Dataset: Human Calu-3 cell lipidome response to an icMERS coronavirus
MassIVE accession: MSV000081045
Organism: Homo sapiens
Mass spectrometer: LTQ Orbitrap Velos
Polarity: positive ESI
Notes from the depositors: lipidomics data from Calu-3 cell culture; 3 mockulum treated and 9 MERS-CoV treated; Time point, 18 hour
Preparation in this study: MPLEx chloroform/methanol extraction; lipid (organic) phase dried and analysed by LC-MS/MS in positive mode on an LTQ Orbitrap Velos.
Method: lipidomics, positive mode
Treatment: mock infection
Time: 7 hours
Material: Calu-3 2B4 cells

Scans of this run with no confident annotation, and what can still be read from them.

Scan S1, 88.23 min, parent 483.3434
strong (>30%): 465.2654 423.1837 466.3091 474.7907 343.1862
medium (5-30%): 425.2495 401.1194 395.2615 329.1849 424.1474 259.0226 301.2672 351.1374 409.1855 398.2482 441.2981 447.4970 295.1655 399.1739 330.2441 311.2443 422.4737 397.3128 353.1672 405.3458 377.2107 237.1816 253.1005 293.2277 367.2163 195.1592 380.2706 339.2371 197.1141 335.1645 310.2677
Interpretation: Composition C29H48NaO4+; not identified further. A better scan would help confirm this.

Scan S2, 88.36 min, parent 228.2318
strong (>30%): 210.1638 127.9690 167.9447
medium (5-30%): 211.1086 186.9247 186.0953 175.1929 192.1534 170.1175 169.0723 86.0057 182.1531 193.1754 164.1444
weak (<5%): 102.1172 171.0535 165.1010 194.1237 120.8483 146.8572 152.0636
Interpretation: Best ion formula, uncertain: C14H30NO+. A better scan would help confirm this. Some main peaks are unassigned, so the spectrum may be mixed.

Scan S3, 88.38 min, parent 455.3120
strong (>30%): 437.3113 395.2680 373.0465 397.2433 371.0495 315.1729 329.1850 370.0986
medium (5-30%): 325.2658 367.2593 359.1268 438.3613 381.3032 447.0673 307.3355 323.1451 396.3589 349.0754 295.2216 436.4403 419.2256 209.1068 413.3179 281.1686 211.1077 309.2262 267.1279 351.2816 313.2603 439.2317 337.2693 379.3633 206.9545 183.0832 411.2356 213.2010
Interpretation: Best ion formula, uncertain: C27H44NaO4+. This ion alone may not settle the call.

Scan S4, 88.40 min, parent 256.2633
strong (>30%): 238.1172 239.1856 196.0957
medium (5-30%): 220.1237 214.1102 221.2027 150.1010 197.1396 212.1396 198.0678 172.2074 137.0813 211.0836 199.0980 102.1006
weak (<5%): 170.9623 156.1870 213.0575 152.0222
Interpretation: Best ion formula, uncertain: C16H34NO+. A better scan would help confirm this. Some main peaks are unassigned, so the spectrum may be mixed.

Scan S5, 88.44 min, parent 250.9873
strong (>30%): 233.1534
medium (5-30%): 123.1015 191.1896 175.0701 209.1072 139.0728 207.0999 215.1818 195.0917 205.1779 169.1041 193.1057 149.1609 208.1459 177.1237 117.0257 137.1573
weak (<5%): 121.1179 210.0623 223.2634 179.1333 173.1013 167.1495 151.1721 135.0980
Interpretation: Reads as inorganic or metal-containing ion. A better scan would help confirm this.

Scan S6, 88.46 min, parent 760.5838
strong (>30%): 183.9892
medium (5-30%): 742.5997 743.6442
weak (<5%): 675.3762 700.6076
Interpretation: Best ion formula, uncertain: C42H83NO8P+. A better scan would help confirm this.

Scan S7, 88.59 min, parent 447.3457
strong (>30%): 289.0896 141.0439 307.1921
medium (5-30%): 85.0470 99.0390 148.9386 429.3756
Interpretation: Best ion formula, uncertain: C28H47O4+. A better scan would help confirm this. Some main peaks are unassigned, so the spectrum may be mixed.

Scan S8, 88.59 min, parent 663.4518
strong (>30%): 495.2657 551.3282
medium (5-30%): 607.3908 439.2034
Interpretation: [M+H]+ of C42H63O4P; best candidate, uncertain: Tris(2,4-di-tert-butylphenyl)phosphate, CC(C)(C)c1ccc(OP(=O)(Oc2ccc(C(C)(C)C)cc2C(C)(C)C)Oc2ccc(C(C)(C)C)cc2C(C)(C)C)c(C(C)(C)C)c1.
Structure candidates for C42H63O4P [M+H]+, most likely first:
Tris(2,4-di-tert-butylphenyl)phosphate, CC(C)(C)c1ccc(OP(=O)(Oc2ccc(C(C)(C)C)cc2C(C)(C)C)Oc2ccc(C(C)(C)C)cc2C(C)(C)C)c(C(C)(C)C)c1: 54%
tris(3,5-ditert-butylphenyl) phosphate, CC(C)(C)c1cc(OP(=O)(Oc2cc(C(C)(C)C)cc(C(C)(C)C)c2)Oc2cc(C(C)(C)C)cc(C(C)(C)C)c2)cc(C(C)(C)C)c1: 4%
something else: 42%
Peak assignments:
m/z 607.3908 C38H56O4P+
m/z 551.3282 C34H48O4P+
m/z 495.2657 C30H40O4P+
m/z 439.2034 C26H32O4P+

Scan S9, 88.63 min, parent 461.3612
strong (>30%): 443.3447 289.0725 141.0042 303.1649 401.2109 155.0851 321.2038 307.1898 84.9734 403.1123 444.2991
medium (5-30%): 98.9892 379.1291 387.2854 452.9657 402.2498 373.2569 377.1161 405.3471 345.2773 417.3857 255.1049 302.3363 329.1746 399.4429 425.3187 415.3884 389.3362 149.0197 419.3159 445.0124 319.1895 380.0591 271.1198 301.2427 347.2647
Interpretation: Best ion formula, uncertain: C29H49O4+. Some main peaks are unassigned, so the spectrum may be mixed.

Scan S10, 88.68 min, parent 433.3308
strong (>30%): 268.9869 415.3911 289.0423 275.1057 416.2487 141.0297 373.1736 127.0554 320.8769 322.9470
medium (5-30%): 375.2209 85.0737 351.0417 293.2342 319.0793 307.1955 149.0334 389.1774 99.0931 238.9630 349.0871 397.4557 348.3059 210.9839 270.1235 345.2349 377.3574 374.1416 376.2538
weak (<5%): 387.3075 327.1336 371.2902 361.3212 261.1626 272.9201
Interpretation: Best ion formula, uncertain: C27H45O4+. A better scan would help confirm this. Some main peaks are unassigned, so the spectrum may be mixed.

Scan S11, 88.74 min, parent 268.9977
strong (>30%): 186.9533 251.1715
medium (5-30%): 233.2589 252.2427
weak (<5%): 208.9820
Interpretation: Reads as salt cluster ion (C6H9O6Na4+). A better scan would help confirm this.

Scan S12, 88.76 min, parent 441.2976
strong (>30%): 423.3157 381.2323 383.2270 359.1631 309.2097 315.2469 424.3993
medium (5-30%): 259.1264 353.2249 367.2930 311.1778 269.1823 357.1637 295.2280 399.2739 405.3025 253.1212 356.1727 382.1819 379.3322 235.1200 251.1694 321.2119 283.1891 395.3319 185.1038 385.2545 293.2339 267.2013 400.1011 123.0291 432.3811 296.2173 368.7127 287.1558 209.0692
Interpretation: Best ion formula, uncertain: C28H41O4+. A better scan would help confirm this.

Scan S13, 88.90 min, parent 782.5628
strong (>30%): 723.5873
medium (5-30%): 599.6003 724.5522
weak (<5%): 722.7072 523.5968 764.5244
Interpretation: Composition C42H82NNaO8P+; not identified further. A better scan would help confirm this. Some main peaks are unassigned, so the spectrum may be mixed.

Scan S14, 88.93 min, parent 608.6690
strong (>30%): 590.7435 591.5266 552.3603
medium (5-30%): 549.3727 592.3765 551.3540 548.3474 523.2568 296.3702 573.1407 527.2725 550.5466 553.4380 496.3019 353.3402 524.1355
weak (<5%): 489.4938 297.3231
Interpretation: Best ion formula, uncertain: C41H86NO+. A better scan would help confirm this.

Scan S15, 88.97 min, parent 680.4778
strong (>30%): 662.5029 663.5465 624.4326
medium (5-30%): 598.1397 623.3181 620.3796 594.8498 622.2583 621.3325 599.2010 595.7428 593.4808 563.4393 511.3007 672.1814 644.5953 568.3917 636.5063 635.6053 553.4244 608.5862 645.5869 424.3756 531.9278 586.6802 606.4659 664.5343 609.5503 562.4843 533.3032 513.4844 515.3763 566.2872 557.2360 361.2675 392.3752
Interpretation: Best ion formula, uncertain: C42H67NO4P+. This ion alone may not settle the call. Some main peaks are unassigned, so the spectrum may be mixed.

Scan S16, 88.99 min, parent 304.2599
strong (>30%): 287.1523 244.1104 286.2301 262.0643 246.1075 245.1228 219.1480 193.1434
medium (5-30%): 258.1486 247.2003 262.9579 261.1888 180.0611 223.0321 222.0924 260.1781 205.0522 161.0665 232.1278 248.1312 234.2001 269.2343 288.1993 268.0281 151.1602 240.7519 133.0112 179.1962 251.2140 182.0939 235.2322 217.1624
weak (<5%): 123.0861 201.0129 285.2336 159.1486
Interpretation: Composition C18H35NNaO+; not identified further. This ion alone may not settle the call. Some main peaks are unassigned, so the spectrum may be mixed.
